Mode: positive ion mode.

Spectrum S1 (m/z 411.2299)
LOW (up to 10%): 108.0810 [C7H10N+] / 174.1125 [C8H16NO3+] / 86.0965 [C5H12N+] / 305.1857 [C17H25N2O3+] / 120.0809 [C8H10N+] / 214.1225 [C14H16NO+] / 70.0654 [C4H8N+] / 139.0948 / 81.0702 [C6H9+] / 107.0856 [C8H11+] / 169.1051 / 95.0857 / 147.1170 / 72.0811 / 121.1013 / 133.1011 / 84.0809 / 145.1010 / 93.0700 / 105.0700 / 150.0915 / 149.0600 / 166.0869 / 295.2047 / 182.1179 / 109.1013 / 123.0808 / 131.0855 / 156.1020
MID (10 to 30%): 107.0493 [C7H7O+] / 275.1469 / 181.1056
HIGH (30 to 70%): 168.1020 [C9H14NO2+]
TOP (over 70%): 180.1020 [C10H14NO2+] / 274.1436 [C16H20NO3+] / 138.0914 [C8H12NO+]
Assignment: Ion C24H31N2O4+, likely [M+H]+ of C24H30N2O4; structure open. A better scan would help confirm this. It comes off at 2.6 min.

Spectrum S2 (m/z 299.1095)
LOW (up to 10%): 179.0339 [C9H7O4+] / 127.0366 [C4H8NaO3+] / 214.0763 / 145.1012 [C11H13+] / 282.2056 / 199.1237 / 55.0548 [C4H7+] / 196.0659 / 158.0249 / 114.0548 / 107.0492 [C7H7O+] / 113.0055 / 121.1012 / 101.0597 [C5H9O2+] / 81.0702 [C6H9+] / 240.1967 / 109.0264 / 83.0493 / 119.0853 / 107.0855 / 109.1012 / 93.0700 / 146.0810 / 245.1531 / 133.1012 / 95.0856 / 69.0338 / 133.0648 / 159.1168 / 131.0857 / 105.0698 / 135.0802 / 135.1169
MID (10 to 30%): 195.0628 [C8H12NaO4+]
HIGH (30 to 70%): 213.0734 [C8H14NaO5+ loss of C4H6O2]
TOP (over 70%): 299.1097 [C12H20NaO7+ (precursor)]
Assignment: Tentatively 3R-[3R-(3R-Hydroxybutyryloxy)-butyryloxy)buteric acid, CC(O)CC(=O)OC(C)CC(=O)OC(C)CC(=O)O (C12H20O7, [M+Na]+). It comes off at 2.6 min.
Chance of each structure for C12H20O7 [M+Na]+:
3R-[3R-(3R-Hydroxybutyryloxy)-butyryloxy)buteric acid, CC(O)CC(=O)OC(C)CC(=O)OC(C)CC(=O)O, p=65%
none of these, p=35%

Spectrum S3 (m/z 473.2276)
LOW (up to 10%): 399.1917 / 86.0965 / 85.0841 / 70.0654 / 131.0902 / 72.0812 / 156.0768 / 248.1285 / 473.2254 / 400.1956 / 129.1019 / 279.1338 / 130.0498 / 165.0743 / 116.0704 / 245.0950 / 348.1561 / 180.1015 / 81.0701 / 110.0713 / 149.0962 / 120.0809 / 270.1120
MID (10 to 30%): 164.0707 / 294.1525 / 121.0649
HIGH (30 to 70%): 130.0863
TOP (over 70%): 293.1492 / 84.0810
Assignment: Fragments with one fitting formula: 86.0965 C5H12N+, 84.0810 C5H10N+. It comes off at 2.6 min.

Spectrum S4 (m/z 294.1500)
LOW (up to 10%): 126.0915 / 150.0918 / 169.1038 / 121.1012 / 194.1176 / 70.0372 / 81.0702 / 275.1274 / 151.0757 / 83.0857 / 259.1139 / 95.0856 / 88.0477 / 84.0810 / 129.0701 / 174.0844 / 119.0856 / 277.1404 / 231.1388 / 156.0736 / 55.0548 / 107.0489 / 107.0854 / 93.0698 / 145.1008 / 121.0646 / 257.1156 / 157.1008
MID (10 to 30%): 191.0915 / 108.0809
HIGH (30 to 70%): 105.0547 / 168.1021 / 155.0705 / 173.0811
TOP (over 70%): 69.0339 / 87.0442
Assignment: Fragments with one fitting formula: 108.0809 C7H10N+, 105.0547 C4H9O3+, 87.0442 C4H7O2+. It comes off at 2.6 min.

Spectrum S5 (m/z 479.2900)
LOW (up to 10%): 84.0446 [C4H6NO+] / 72.0811 [C4H10N+] / 293.1852 [C16H25N2O3+] / 375.0986 / 168.1025 [C9H14NO2+] / 70.0655 [C4H8N+] / 357.0882 / 120.0812 [C8H10N+] / 84.0810 [C5H10N+] / 109.1012 [C8H13+] / 81.0700 [C6H9+] / 126.0742 / 315.2319 [C21H31O2+] / 443.2790 / 83.0605 [C4H7N2+] / 129.1023 [C6H13N2O+] / 107.0856 [C8H11+] / 110.0713 [C5H8N3+] / 95.0856 [C7H11+] / 136.0756 / 180.1020 / 125.0961 / 407.2572 / 275.1404 / 99.0803 / 121.1011 / 461.2933 / 111.0803 / 260.1271 / 269.1898 / 97.0648 / 145.1010 / 137.0598
MID (10 to 30%): 86.0966 [C5H12N+] / 130.0502 [C5H8NO3+]
TOP (over 70%): 125.0710 [C6H9N2O+]
Assignment: Tentative composition C24H39N4O6+. A better scan would help confirm this. It comes off at 2.6 min.

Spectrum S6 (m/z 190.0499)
LOW (up to 10%): 163.0585 / 131.0604 / 145.1012 / 144.0443 / 167.9768 / 116.0494 / 131.0855 / 145.0761
MID (10 to 30%): 173.0710
TOP (over 70%): 162.0551 [C9H8NO2+ loss of CO] / 190.0499 [C10H8NO3+ (precursor)]
Assignment: Ion C10H8NO3+, likely [M+H]+ of C10H7NO3; structure open. A better scan would help confirm this. It comes off at 2.7 min.
Chance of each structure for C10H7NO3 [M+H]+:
Kynurenic acid, O=C(O)c1cc(=O)c2ccccc2[nH]1, p=45%
8-hydroxy-2-quinolinecarboxylic acid, O=C(O)c1ccc2cccc(O)c2n1, p=6%
none of these, p=49%

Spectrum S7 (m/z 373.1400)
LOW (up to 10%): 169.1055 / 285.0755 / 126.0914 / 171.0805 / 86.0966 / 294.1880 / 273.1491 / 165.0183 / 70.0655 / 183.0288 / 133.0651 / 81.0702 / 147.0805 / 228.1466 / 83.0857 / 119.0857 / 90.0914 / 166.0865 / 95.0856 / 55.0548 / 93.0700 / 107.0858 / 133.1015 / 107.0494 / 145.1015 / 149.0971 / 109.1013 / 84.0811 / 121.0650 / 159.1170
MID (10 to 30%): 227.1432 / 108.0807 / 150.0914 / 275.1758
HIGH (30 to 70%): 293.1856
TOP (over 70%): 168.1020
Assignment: Fragments with one fitting formula: 108.0807 C7H10N+, 86.0966 C5H12N+, 70.0655 C4H8N+. It comes off at 2.7 min.

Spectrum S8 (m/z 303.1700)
LOW (up to 10%): 191.1066 [C12H15O2+] / 303.1690 [C17H23N2O3+ (precursor)] / 287.1308 / 138.0913 / 209.1172 / 145.1012 / 163.1117 / 173.0960 / 125.0792 / 121.1012 / 96.0808 / 120.0808 / 107.0492 / 131.0857 / 227.1278 / 120.0478 / 81.0701 / 149.0962 / 243.1478 / 133.0648
MID (10 to 30%): 124.0757 [C7H10NO+] / 181.1055
TOP (over 70%): 180.1019 [C10H14NO2+]
Assignment: Tentative composition C17H23N2O3+. It comes off at 2.7 min.

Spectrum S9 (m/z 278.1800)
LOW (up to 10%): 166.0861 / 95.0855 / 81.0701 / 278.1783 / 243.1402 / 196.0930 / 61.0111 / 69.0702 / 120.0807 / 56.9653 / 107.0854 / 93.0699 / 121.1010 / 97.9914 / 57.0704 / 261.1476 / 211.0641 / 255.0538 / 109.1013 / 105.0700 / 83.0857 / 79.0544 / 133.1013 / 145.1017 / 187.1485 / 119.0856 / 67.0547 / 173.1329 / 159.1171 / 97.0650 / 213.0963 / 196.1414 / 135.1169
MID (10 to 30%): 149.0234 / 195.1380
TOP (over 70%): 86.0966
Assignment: Ranked ion formulas (unconfirmed): C13H28NO3S+ (score 0.15, explains 80%). Fragments with one fitting formula: 86.0966 C5H12N+, 69.0702 C5H9+. It comes off at 2.7 min.

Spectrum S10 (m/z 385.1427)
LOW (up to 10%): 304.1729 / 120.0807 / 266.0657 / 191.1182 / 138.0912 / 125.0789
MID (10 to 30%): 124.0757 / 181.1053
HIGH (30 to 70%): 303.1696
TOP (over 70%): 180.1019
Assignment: Ranked ion formulas (unconfirmed): C17H25N2O6S+ (score 0.34, explains 89%). It comes off at 2.7 min.

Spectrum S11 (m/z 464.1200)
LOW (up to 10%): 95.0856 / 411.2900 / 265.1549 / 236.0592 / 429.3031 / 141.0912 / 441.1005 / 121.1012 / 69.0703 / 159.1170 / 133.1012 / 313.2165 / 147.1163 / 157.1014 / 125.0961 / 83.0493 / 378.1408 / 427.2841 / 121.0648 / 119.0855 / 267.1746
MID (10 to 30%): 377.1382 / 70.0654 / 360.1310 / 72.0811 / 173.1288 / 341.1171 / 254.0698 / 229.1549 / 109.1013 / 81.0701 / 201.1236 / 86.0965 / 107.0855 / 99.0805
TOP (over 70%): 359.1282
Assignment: Fragments with one fitting formula: 159.1170 C12H15+, 157.1014 C12H13+, 147.1163 C11H15+, 133.1012 C10H13+, 119.0855 C9H11+, 109.1013 C8H13+, 107.0855 C8H11+, 95.0856 C7H11+, 86.0965 C5H12N+, 81.0701 C6H9+, 72.0811 C4H10N+, 70.0654 C4H8N+, 69.0703 C5H9+. It comes off at 2.7 min.

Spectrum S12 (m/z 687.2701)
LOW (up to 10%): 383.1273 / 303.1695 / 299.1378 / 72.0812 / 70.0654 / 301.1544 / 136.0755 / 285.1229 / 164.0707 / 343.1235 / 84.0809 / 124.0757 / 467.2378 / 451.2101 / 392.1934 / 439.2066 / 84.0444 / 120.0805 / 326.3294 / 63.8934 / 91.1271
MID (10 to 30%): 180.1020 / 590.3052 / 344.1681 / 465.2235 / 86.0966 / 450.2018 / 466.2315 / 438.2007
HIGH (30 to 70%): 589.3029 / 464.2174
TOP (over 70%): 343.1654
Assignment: Fragments with one fitting formula: 86.0966 C5H12N+, 72.0812 C4H10N+, 70.0654 C4H8N+. It comes off at 2.7 min.

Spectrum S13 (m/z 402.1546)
LOW (up to 10%): 126.0914 / 101.0600 [C5H9O2+] / 167.0707 [C9H11O3+] / 191.0343 [C10H7O4+] / 367.2265 / 180.1017 [C10H14NO2+] / 86.0965 / 145.1014 [C11H13+] / 70.0655 / 385.2385 / 95.0857 [C7H11+] / 72.0811 / 166.0221 / 184.0320 / 349.2132 / 147.1165 / 303.1682 / 133.1014 / 83.0857 / 81.0702 / 107.0855 / 330.1093 / 123.0806 / 331.1924 / 119.0851 / 107.0492 / 157.1018 / 147.0805 / 105.0701 / 185.1322 / 121.0648
MID (10 to 30%): 286.0786
HIGH (30 to 70%): 165.0184 [C8H5O4+] / 183.0289 [C8H7O5+] / 118.0863
TOP (over 70%): 285.0754 [C16H13O5+]
Assignment: Tentative composition C21H24NO7+. It comes off at 2.7 min.

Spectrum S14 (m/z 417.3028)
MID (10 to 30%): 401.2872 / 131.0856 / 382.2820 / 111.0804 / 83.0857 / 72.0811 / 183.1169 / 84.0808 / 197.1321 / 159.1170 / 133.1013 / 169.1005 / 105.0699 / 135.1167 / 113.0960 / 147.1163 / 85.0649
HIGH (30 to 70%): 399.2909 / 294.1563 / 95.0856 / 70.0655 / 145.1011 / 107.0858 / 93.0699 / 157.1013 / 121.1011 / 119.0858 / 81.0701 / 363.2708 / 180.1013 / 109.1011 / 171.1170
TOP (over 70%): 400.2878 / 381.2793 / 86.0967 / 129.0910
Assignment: Precursor loses H2O to 399.2909, 3 H2O to 363.2708. Fragments with one fitting formula: 171.1170 C13H15+, 159.1170 C12H15+, 157.1013 C12H13+, 147.1163 C11H15+, 145.1011 C11H13+, 135.1167 C10H15+, 133.1013 C10H13+, 131.0856 C10H11+, 119.0858 C9H11+, 109.1011 C8H13+, 107.0858 C8H11+, 105.0699 C8H9+, 95.0856 C7H11+, 93.0699 C7H9+, 86.0967 C5H12N+, 84.0808 C5H10N+, 83.0857 C6H11+, 81.0701 C6H9+, 72.0811 C4H10N+, 70.0655 C4H8N+. It comes off at 2.7 min.

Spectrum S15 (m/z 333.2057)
MID (10 to 30%): 147.1170 [C11H15+] / 145.0649 [C10H9O+] / 81.0701 [C6H9+] / 145.1013 [C11H13+] / 315.1205 / 297.2207 / 107.0855 [C8H11+] / 315.2317 / 95.0856 [C7H11+] / 105.0699 [C8H9+] / 121.1012 / 297.1837 [C20H25O2+ loss of 2 H2O] / 119.0857 [C9H11+] / 149.0600 [C9H9O2+] / 251.1807 [C19H23+ loss of CH6O4] / 109.1012 [C8H13+] / 133.1010 [C10H13+] / 93.0699 [C7H9+] / 131.0858 [C10H11+] / 149.0962 [C10H13O+] / 107.0490 [C7H7O+] / 287.2001 [C19H27O2+ loss of CH2O2] / 157.1011 [C12H13+] / 171.1169 [C13H15+] / 133.0646 [C9H9O+] / 159.1171 [C12H15+] / 137.0962 [C9H13O+] / 173.1330 [C13H17+] / 281.1164 / 187.1115 [C13H15O+]
HIGH (30 to 70%): 269.1897 [C19H25O+ loss of CH2O2 + H2O] / 175.1120 [C12H15O+] / 193.1222 [C12H17O2+]
TOP (over 70%): 316.1915 / 333.2060 [C20H29O4+ (precursor)] / 315.1950 [C20H27O3+ loss of H2O]
Assignment: Ion C20H29O4+, likely [M+H]+ of C20H28O4; structure open. It comes off at 2.7 min.
Chance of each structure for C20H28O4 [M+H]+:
Marrubiin, CC1CC2OC(=O)C3(C)CCCC(C)(C23)C1(O)CCc1ccoc1, p=18%
none of these, p=82%

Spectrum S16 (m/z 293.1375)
LOW (up to 10%): 229.1577 / 239.1072 [C16H15O2+ loss of 3 H2O] / 276.1318 / 258.1200 / 172.1332 / 168.1027 / 230.1259 / 217.0833 / 81.0700 [C6H9+] / 183.1170 [C14H15+] / 201.1275 [C14H17O+ loss of C2H4O4] / 93.0700 [C7H9+] / 95.0856 [C7H11+] / 169.1016 [C13H13+] / 173.0966 [C12H13O+] / 105.0699 [C8H9+] / 123.0803 [C8H11O+] / 133.1012 [C10H13+] / 159.1173 [C12H15+] / 107.0494 [C7H7O+] / 275.1633 / 107.0858 [C8H11+] / 119.0858 [C9H11+] / 137.0598 [C8H9O2+] / 197.0961 [C14H13O+ loss of C2H8O4]
MID (10 to 30%): 275.1275 [C16H19O4+ loss of H2O] / 119.0162 / 211.1121 [C15H15O+ loss of CH6O4] / 75.0266 / 215.1072 [C14H15O2+ loss of C2H6O3] / 121.0649 [C8H9O+] / 187.1119 [C13H15O+] / 192.0689
HIGH (30 to 70%): 257.1169 [C16H17O3+ loss of 2 H2O] / 229.1225 [C15H17O2+ loss of CH2O2 + H2O]
TOP (over 70%): 293.1364 [C16H21O5+ (precursor)]
Assignment: Ion C16H21O5+, likely [M+H]+ of C16H20O5; structure open. It comes off at 2.7 min.

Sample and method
Sample origin: Rattus norvegicus
Acquired on: Q Exactive
Run details: material: feces
Study: ONR RatStudy
Repository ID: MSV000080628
